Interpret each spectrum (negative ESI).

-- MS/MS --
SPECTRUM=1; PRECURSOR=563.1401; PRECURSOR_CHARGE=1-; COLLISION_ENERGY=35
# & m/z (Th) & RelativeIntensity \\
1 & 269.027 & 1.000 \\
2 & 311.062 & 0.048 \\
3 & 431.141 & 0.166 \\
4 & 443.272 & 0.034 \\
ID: Best ion formula, uncertain: C26H27O14-. A better scan would help confirm this. Some main peaks are unassigned, so the spectrum may be mixed. Retention time: 62.1 min.

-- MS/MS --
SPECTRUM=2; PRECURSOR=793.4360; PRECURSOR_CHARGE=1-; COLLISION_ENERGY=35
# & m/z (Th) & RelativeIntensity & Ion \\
1 & 569.394 & 0.087 &  \\
2 & 570.448 & 0.106 &  \\
3 & 613.421 & 0.116 &  \\
4 & 614.551 & 0.107 &  \\
5 & 631.458 & 1.000 & C38H63O7- (C4H2O7 lost) \\
6 & 632.415 & 0.819 & C33H60O11-• \\
7 & 673.478 & 0.050 &  \\
8 & 674.478 & 0.054 &  \\
ID: Tentatively Wedelin, CC1(C)CCC2(C(=O)OC3OC(CO)C(O)C(O)C3O)CCC3(C)C(=CCC4C5(C)CCC(OC6OC(C(=O)O)C(O)C(O)C6O)C(C)(C)C5CCC43C)C2C1 or a related isomer (C42H66O14, [M-H]-). A better scan would help confirm this. Retention time: 61.8 min.
Structure candidates for C42H66O14 [M-H]-, most likely first: Wedelin, CC1(C)CCC2(C(=O)OC3OC(CO)C(O)C(O)C3O)CCC3(C)C(=CCC4C5(C)CCC(OC6OC(C(=O)O)C(O)C(O)C6O)C(C)(C)C5CCC43C)C2C1 14%; not listed 86%

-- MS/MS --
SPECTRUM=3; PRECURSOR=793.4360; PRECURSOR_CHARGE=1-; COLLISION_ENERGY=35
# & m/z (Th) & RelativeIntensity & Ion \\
1 & 569.396 & 0.106 &  \\
2 & 613.394 & 0.145 & C33H57O10- (C9H8O4 lost) \\
3 & 631.435 & 1.000 &  \\
4 & 673.450 & 0.062 &  \\
ID: Tentatively Wedelin, CC1(C)CCC2(C(=O)OC3OC(CO)C(O)C(O)C3O)CCC3(C)C(=CCC4C5(C)CCC(OC6OC(C(=O)O)C(O)C(O)C6O)C(C)(C)C5CCC43C)C2C1 or a related isomer (C42H66O14, [M-H]-). A better scan would help confirm this. Retention time: 61.7 min.
Structure candidates for C42H66O14 [M-H]-, most likely first: Wedelin, CC1(C)CCC2(C(=O)OC3OC(CO)C(O)C(O)C3O)CCC3(C)C(=CCC4C5(C)CCC(OC6OC(C(=O)O)C(O)C(O)C6O)C(C)(C)C5CCC43C)C2C1 14%; not listed 86%

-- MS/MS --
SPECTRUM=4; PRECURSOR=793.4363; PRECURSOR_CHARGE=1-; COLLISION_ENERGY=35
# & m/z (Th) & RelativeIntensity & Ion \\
1 & 569.411 & 0.110 &  \\
2 & 613.462 & 0.125 &  \\
3 & 631.408 & 1.000 & C33H59O11- (C9H6O3 lost) \\
4 & 673.506 & 0.061 &  \\
ID: Tentatively Wedelin, CC1(C)CCC2(C(=O)OC3OC(CO)C(O)C(O)C3O)CCC3(C)C(=CCC4C5(C)CCC(OC6OC(C(=O)O)C(O)C(O)C6O)C(C)(C)C5CCC43C)C2C1 or a related isomer (C42H66O14, [M-H]-). A better scan would help confirm this. Retention time: 61.7 min.
Structure candidates for C42H66O14 [M-H]-, most likely first: Wedelin, CC1(C)CCC2(C(=O)OC3OC(CO)C(O)C(O)C3O)CCC3(C)C(=CCC4C5(C)CCC(OC6OC(C(=O)O)C(O)C(O)C6O)C(C)(C)C5CCC43C)C2C1 14%; not listed 86%

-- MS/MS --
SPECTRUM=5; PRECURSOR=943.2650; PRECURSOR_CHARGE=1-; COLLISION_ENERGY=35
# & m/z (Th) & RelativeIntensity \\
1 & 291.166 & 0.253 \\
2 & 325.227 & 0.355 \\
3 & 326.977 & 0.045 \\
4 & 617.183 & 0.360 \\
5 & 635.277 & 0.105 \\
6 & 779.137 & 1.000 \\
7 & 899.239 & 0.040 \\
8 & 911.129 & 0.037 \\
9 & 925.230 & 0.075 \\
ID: Best ion formula, uncertain: C48H47O20-. A better scan would help confirm this. Some main peaks are unassigned, so the spectrum may be mixed. Retention time: 61.6 min.

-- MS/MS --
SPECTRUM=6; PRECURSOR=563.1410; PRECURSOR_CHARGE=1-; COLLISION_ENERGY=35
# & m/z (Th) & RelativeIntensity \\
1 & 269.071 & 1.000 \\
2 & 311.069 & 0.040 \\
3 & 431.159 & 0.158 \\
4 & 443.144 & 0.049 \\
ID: Ion formula C26H27O14-; adduct and structure open. A better scan would help confirm this. Some main peaks are unassigned, so the spectrum may be mixed. Retention time: 62.0 min.

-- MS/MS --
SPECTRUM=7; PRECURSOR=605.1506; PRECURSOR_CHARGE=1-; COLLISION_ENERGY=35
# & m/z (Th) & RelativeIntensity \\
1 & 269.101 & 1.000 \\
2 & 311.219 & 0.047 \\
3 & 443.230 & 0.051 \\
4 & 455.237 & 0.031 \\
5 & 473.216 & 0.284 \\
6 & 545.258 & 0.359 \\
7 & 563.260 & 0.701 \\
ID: Ion formula C28H29O15-; adduct and structure open. A better scan would help confirm this. Some main peaks are unassigned, so the spectrum may be mixed. Retention time: 60.8 min.

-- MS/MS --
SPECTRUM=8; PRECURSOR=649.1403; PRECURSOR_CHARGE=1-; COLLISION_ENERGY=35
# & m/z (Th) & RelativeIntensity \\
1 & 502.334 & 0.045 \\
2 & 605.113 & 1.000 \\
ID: Ranked ion formulas (unconfirmed): C29H29O17- (score 0.84, explains 42%). The first would be C29H30O17 as [M-H]-. Retention time: 61.8 min.

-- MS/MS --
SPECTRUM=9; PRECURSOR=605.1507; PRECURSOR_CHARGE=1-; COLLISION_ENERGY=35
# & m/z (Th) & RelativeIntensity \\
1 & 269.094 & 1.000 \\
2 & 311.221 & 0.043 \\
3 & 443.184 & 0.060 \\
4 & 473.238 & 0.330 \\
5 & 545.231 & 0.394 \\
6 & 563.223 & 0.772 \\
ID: Ion formula C28H29O15-; adduct and structure open. A better scan would help confirm this. Some main peaks are unassigned, so the spectrum may be mixed. Retention time: 61.2 min.

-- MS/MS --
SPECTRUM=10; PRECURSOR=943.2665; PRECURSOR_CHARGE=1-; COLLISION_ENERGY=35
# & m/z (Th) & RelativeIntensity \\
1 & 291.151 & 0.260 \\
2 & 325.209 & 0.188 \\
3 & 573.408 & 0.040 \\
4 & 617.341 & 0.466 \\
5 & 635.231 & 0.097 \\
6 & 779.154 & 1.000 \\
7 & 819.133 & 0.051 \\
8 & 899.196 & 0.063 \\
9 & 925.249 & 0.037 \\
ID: Best ion formula, uncertain: C48H47O20-. A better scan would help confirm this. Retention time: 61.4 min.

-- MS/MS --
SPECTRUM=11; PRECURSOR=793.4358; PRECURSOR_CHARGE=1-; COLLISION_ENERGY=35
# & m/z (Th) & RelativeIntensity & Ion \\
1 & 569.524 & 0.088 &  \\
2 & 570.523 & 0.087 &  \\
3 & 613.379 & 0.100 & C29H57O13- (C13H8O lost) \\
4 & 614.431 & 0.109 &  \\
5 & 631.422 & 0.743 & C37H59O8- (C5H6O6 lost) \\
6 & 632.430 & 1.000 & C37H60O8-• \\
7 & 673.439 & 0.051 &  \\
8 & 674.453 & 0.055 &  \\
ID: Tentatively Wedelin, CC1(C)CCC2(C(=O)OC3OC(CO)C(O)C(O)C3O)CCC3(C)C(=CCC4C5(C)CCC(OC6OC(C(=O)O)C(O)C(O)C6O)C(C)(C)C5CCC43C)C2C1 or a related isomer (C42H66O14, [M-H]-). Class: Prenol lipids. A better scan would help confirm this. Retention time: 61.8 min.
Structure candidates for C42H66O14 [M-H]-, most likely first: Wedelin, CC1(C)CCC2(C(=O)OC3OC(CO)C(O)C(O)C3O)CCC3(C)C(=CCC4C5(C)CCC(OC6OC(C(=O)O)C(O)C(O)C6O)C(C)(C)C5CCC43C)C2C1 14%; not listed 86%

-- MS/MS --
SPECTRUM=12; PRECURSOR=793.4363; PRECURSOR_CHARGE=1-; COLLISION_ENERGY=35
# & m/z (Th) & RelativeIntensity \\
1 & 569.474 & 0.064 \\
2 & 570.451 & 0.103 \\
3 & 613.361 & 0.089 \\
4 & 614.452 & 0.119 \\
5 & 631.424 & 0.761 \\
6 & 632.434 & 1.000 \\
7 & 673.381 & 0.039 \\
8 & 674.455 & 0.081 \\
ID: Ion formula C42H65O14-; adduct and structure open. A better scan would help confirm this. Retention time: 61.7 min.

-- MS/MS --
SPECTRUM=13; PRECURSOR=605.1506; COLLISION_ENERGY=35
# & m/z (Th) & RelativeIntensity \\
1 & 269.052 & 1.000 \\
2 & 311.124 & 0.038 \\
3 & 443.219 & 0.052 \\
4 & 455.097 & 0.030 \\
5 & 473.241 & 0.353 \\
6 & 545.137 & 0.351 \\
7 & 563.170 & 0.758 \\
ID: Best ion formula, uncertain: C28H29O15-. A better scan would help confirm this. Some main peaks are unassigned, so the spectrum may be mixed. Retention time: 61.8 min.

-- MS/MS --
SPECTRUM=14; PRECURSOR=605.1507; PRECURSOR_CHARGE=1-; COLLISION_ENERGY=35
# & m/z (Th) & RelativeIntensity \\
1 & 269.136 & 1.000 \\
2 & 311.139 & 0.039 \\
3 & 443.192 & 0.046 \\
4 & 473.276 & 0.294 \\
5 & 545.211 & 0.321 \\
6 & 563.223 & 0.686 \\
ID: Ion formula C28H29O15-; adduct and structure open. A better scan would help confirm this. Some main peaks are unassigned, so the spectrum may be mixed. Retention time: 61.3 min.

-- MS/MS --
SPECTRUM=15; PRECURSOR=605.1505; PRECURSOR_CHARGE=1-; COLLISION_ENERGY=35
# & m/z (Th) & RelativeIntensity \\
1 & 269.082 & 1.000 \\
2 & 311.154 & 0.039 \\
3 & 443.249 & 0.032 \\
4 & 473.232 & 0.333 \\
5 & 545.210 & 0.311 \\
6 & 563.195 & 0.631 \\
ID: Best ion formula, uncertain: C28H29O15-. A better scan would help confirm this. Some main peaks are unassigned, so the spectrum may be mixed. Retention time: 61.7 min.

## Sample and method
Listed for the study as a whole: Petroselinum crispum, blank sample
Instrument: LTQ-FT (Thermo Fisher Scientific)
Sample metadata: organism: Petroselinum crispum; treatment: greenhouse grown; tissue: shoot; cultivar: Paramount
Project: LC-MS analysis of parsley
